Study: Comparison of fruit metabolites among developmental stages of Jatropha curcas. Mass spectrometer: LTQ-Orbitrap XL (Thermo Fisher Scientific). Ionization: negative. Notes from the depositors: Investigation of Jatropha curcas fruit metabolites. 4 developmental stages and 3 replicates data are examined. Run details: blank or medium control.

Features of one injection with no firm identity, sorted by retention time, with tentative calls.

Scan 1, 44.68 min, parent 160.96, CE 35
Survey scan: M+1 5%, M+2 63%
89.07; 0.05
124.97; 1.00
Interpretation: The ion is C6H3Cl2O-. Possibly formed in the source.

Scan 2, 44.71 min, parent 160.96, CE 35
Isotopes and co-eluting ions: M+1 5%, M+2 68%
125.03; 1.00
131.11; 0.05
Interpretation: The ion is C6H3Cl2O-. A better scan would help confirm this.

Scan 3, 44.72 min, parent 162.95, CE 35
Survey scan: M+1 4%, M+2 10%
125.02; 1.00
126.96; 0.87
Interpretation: Tentative composition C6H3Cl2O-. The selected precursor is its M+2 isotope peak.

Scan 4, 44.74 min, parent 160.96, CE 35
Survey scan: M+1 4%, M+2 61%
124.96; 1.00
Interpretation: Tentative composition C6H3Cl2O-. Possibly formed in the source.

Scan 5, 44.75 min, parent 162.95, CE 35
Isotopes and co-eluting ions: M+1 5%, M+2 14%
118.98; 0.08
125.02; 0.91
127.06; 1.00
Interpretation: Tentative composition C6H3Cl2O-. The selected precursor is its M+2 isotope peak.

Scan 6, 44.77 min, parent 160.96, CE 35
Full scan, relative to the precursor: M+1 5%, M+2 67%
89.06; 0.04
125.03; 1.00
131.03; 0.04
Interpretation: Tentative composition C6H3Cl2O-. A better scan would help confirm this.

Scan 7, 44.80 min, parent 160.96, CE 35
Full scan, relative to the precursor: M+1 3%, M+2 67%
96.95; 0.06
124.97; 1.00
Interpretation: Likely inorganic or metal-containing ion. A better scan would help confirm this. (p = 0.77)

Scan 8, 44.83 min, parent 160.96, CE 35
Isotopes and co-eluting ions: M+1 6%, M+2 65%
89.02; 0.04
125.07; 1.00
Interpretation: Tentative composition C6H3Cl2O-. A better scan would help confirm this.

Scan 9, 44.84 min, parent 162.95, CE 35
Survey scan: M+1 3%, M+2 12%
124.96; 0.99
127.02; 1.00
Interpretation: Tentative composition C6H3Cl2O-. The selected precursor is its M+2 isotope peak.

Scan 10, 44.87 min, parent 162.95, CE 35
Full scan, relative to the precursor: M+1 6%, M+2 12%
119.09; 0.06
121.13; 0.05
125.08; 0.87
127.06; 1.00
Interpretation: Tentative composition C6H3Cl2O-. The selected precursor is its M+2 isotope peak.

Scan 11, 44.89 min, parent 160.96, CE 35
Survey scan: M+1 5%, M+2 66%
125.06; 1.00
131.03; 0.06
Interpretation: Tentative composition C6H3Cl2O-. A better scan would help confirm this.

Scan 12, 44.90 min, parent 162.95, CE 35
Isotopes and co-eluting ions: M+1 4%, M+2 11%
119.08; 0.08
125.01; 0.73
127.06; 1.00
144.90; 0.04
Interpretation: Tentative composition C6H3Cl2O-. The selected precursor is its M+2 isotope peak.

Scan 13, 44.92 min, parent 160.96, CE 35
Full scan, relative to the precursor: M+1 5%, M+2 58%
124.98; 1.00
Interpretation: Tentative composition C6H3Cl2O-. A better scan would help confirm this.

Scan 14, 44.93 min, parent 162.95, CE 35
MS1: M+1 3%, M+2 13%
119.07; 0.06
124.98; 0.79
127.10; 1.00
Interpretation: Tentative composition C6H3Cl2O-. The selected precursor is its M+2 isotope peak.

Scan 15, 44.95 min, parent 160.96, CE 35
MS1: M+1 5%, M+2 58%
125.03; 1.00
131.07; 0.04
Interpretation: The ion is C6H3Cl2O-. A better scan would help confirm this.

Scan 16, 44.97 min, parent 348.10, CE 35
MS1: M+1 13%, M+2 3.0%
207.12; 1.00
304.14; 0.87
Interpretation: Tentative composition C16H18N3O4S-. A better scan would help confirm this.
